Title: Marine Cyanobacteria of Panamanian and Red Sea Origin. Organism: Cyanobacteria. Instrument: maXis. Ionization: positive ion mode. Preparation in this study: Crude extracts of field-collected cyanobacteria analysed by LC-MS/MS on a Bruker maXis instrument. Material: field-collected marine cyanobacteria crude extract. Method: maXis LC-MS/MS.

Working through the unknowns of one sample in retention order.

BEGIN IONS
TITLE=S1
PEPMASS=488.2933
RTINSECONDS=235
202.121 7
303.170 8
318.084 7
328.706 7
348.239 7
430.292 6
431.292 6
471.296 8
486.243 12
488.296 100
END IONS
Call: Best ion formula, uncertain: C26H43NNaO6+. Class: Steroids and steroid derivatives. A better scan would help confirm this. (p = 0.84).
Possible structures for C26H43NO6 [M+Na]+ (probability): glycocholic acid, CC(CCC(=O)NCC(=O)O)C1CCC2C3C(O)CC4CC(O)CCC4(C)C3CC(O)C12C (6%) | glycohyocholic acid, CC(CCC(=O)NCC(=O)O)C1CCC2C3C(O)C(O)C4CC(O)CCC4(C)C3CCC12C (4%) | CC(CCC(=O)NCC(=O)O)C1CCC2C3CC(O)C4CC(O)CCC4(C)C3CC(O)C12C (3%) | CC(CCC(=O)NCC(=O)O)C1CCC2C3(O)CCC4CC(O)CCC4(C)C3CC(O)C12C (3%) | CC(CCC(=O)O)C1CCC2C3C(O)CC4CC(OC(=O)CN)CCC4(C)C3CC(O)C12C (3%) | other (81%)

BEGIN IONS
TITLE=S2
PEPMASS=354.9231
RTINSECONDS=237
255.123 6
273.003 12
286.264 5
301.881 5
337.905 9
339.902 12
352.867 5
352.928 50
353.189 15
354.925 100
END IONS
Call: Reads as inorganic or metal-containing ion. A better scan would help confirm this. (p = 0.77)

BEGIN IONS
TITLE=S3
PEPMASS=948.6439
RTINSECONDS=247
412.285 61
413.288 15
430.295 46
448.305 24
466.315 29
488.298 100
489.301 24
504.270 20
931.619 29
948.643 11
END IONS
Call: Neutral losses: NH3 to 931.619. Best ion formula, uncertain: C52H90N3O12+. This ion alone may not settle the call. (p = 0.58)

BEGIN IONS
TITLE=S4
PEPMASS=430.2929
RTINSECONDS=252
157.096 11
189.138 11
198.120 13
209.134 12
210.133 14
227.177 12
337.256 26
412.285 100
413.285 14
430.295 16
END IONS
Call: Neutral losses: H2O to 412.285. [M+H-2H2O]+ of C26H43NO6, probably glycocholic acid, CC(CCC(=O)NCC(=O)O)C1CCC2C3C(O)CC4CC(O)CCC4(C)C3CC(O)C12C. Class: Steroids and steroid derivatives. (p = 0.71).
Possible structures for C26H43NO6 [M+H-2H2O]+ (probability): glycocholic acid, CC(CCC(=O)NCC(=O)O)C1CCC2C3C(O)CC4CC(O)CCC4(C)C3CC(O)C12C (71%) | CC(CCC(=O)NCC(=O)O)C1CCC2C3(O)CCC4CC(O)CCC4(C)C3CC(O)C12C (3%) | other (26%)

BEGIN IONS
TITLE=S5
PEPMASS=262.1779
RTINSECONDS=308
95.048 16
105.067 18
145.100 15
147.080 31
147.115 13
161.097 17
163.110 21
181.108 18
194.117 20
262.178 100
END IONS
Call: Fragments: 194.117 C11H16NO2+, 163.110 C11H15O+, 147.080 C10H11O+. Best ion formula, uncertain: C16H24NO2+. (p = 0.84).
Possible structures for C16H23NO2 [M+H]+ (probability): Bufuralol, CCc1cccc2cc(C(O)CNC(C)(C)C)oc12 (22%) | other (78%)

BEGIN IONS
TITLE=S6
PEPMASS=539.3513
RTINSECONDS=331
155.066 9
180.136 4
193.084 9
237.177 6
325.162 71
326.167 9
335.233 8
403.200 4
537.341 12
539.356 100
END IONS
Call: Best ion formula, uncertain: C28H52NaO8+. (p = 0.66)

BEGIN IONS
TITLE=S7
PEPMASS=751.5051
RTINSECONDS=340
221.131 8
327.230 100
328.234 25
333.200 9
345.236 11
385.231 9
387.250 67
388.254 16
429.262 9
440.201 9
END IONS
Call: Best ion formula, uncertain: C44H72NaO8+. (p = 0.85)

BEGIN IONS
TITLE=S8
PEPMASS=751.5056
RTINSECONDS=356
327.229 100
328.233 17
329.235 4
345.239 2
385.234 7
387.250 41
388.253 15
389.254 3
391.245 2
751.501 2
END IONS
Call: Best ion formula, uncertain: C44H72NaO8+. (p = 0.85)

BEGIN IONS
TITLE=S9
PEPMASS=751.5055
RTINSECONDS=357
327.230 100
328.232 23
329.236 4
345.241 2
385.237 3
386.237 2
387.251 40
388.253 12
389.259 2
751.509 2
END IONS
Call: Best ion formula, uncertain: C44H72NaO8+. A better scan would help confirm this. (p = 0.82)

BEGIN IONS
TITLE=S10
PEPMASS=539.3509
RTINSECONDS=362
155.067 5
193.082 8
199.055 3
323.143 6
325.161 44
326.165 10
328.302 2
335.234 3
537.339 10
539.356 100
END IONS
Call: Best ion formula, uncertain: C28H52NaO8+. (p = 0.66)

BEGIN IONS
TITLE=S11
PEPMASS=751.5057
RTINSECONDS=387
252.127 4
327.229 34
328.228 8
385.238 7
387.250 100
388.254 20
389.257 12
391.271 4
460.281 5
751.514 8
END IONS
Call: Best ion formula, uncertain: C44H72NaO8+. (p = 0.85)

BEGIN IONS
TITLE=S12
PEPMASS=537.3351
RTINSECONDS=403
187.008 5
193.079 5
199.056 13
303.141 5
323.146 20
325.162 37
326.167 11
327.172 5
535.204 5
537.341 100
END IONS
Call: Best ion formula, uncertain: C28H50NaO8+. A better scan would help confirm this. (p = 0.60).
Possible structures for C28H50O8 [M+Na]+ (probability): CC(C)(C)CC(C)(C)c1ccc(OCCOCCOCCOCCOCCOCCOCCO)cc1 (34%) | other (66%)

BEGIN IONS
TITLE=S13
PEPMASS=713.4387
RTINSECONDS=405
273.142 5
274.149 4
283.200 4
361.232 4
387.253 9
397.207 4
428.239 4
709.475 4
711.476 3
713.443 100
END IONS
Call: Ion C36H66NaO12+, likely [M+Na]+ of C36H66O12; structure open. This ion alone may not settle the call. (p = 0.78)

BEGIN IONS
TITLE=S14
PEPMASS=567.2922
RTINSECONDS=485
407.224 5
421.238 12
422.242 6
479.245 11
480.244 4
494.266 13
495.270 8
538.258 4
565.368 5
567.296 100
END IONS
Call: Neutral losses: C6H10O4 to 421.238. Ion C34H39N4O4+, likely [M+H]+ of C34H38N4O4; structure open. Class: Tetrapyrroles and derivatives. (p = 0.83)

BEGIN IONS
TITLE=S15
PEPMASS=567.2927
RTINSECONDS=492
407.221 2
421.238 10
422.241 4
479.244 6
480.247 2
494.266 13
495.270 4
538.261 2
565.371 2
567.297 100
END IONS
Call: Neutral losses: C6H10O4 to 421.238. Ion C34H39N4O4+, likely [M+H]+ of C34H38N4O4; structure open. Class: Tetrapyrroles and derivatives. (p = 0.87)
